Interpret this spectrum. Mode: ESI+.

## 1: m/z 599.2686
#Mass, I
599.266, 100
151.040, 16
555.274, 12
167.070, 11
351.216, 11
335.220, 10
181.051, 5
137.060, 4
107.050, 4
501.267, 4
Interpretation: By mass alone: 151.040 C8H7O3+, 107.050 C7H7O+. Formula: undetermined. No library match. Eluted at 14.2 min.

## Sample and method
Organism: Cyrtopodium glutiniferum
Instrument: Q Exactive Plus
Preparation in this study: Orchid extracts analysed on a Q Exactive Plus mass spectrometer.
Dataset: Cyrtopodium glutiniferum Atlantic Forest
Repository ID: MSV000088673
